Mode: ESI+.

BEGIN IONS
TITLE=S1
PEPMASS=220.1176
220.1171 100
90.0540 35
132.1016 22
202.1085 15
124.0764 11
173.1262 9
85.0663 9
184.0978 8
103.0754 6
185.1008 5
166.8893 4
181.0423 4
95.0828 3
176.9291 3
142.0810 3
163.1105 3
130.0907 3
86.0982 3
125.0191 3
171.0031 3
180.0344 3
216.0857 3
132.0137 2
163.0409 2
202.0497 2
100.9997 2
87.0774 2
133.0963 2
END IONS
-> Ion C9H18NO5+, likely [M+H]+ of C9H17NO5; structure open. RT = 48 s

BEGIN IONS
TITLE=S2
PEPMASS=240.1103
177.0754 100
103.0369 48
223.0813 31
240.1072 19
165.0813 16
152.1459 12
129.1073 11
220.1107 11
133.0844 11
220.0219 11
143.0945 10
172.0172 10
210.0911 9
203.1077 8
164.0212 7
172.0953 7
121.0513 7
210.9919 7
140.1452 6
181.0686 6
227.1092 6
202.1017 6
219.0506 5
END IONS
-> No confident match or formula. RT = 58 s

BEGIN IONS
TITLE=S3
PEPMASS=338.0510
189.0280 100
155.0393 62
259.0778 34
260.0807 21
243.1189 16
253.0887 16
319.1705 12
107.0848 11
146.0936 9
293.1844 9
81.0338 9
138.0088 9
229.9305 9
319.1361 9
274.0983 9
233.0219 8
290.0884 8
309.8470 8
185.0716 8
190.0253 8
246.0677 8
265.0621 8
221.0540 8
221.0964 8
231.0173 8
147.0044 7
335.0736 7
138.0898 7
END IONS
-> [M+H]+ of C8H15N7O2S3; best candidate, uncertain: famotidine, NC(N)=Nc1nc(CSCCC(N)=NS(N)(=O)=O)cs1. Likely class: Azoles. RT = 76 s.
Annotated peaks: 259.0778 = C8H15N6S2+; 147.0044 = C4H7N2S2+
Candidates for C8H15N7O2S3 [M+H]+, with the chance of each: famotidine, NC(N)=Nc1nc(CSCCC(N)=NS(N)(=O)=O)cs1 0.58; not listed 0.42

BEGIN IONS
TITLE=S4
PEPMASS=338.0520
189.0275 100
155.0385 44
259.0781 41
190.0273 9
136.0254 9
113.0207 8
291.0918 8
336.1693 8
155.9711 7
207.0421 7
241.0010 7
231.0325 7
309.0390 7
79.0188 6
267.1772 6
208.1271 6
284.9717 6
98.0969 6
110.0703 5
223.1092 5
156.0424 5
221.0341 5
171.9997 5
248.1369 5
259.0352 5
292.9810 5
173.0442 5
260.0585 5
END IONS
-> [M+H]+ of C8H15N7O2S3; best candidate, uncertain: famotidine, NC(N)=Nc1nc(CSCCC(N)=NS(N)(=O)=O)cs1. Likely class: Azoles. RT = 77 s.
Annotated peaks: 259.0781 = C8H15N6S2+; 171.9997 = C5H6N3S2+; 155.0385 = C5H7N4S+; 110.0703 = C5H8N3+
Candidates for C8H15N7O2S3 [M+H]+, with the chance of each: famotidine, NC(N)=Nc1nc(CSCCC(N)=NS(N)(=O)=O)cs1 0.58; NOS(=O)N=C(N)CCSCc1csc(N=C(N)N)n1 0.04; not listed 0.38

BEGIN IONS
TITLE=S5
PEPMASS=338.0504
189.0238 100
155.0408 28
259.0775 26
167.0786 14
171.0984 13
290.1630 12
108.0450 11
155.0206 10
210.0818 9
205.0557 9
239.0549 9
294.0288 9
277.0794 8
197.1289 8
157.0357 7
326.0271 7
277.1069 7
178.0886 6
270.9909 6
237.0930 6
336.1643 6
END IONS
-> Composition C8H16N7O2S3+; not identified further. RT = 73 s

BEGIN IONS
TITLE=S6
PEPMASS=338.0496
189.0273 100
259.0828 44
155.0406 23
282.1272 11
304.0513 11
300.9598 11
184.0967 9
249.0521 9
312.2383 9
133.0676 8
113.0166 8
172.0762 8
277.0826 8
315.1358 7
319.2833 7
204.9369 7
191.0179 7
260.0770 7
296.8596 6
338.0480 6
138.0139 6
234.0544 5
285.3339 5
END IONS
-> Likely famotidine, NC(N)=Nc1nc(CSCCC(N)=NS(N)(=O)=O)cs1 (C8H15N7O2S3, [M+H]+). Likely class: Azoles. RT = 74 s.
Annotated peaks: 338.0480 = C8H16N7O2S3+ precursor; 259.0828 = C7H13N7O2S+•; 234.0544 = C8H8N7S+; 113.0166 = C4H5N2S+
Candidates for C8H15N7O2S3 [M+H]+, with the chance of each: famotidine, NC(N)=Nc1nc(CSCCC(N)=NS(N)(=O)=O)cs1 0.89; not listed 0.11

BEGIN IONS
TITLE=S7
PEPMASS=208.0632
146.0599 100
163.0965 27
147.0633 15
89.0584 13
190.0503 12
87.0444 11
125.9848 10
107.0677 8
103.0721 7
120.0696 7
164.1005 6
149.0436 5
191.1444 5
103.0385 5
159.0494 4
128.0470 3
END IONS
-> Low-mass fragments fit 89.0584 C4H9O2+, 87.0444 C4H7O2+. RT = 60 s

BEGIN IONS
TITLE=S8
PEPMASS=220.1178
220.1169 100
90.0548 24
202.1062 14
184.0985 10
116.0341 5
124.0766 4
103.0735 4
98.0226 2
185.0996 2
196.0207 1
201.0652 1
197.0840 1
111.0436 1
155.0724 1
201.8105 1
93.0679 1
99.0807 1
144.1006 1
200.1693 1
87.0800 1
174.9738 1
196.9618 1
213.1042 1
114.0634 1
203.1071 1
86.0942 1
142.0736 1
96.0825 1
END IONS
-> Likely pantothenic acid, CC(C)(CO)C(O)C(=O)NCCC(=O)O (C9H17NO5, [M+H]+). Likely class: Organooxygen compounds. A better scan would help confirm this. RT = 49 s.
Annotated peaks: 220.1169 = C9H18NO5+ precursor; 202.1062 = C9H16NO4+; 116.0341 = C4H6NO3+ from *C(=O)NCCC(=O)O; 111.0436 = C6H7O2+; 98.0226 = C4H4NO2+; 90.0548 = C3H8NO2+
Candidates for C9H17NO5 [M+H]+, with the chance of each: pantothenic acid, CC(C)(CO)C(O)C(=O)NCCC(=O)O 0.86; not listed 0.14

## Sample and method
Sample origin: Homo sapiens
Instrument: maXis impact HD
Extract: 90% ethanol-water
Material: stool (fecal swab)
Method: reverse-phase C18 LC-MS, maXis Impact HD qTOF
Dataset: American Gut Phase 1 - Metabolomics
MassIVE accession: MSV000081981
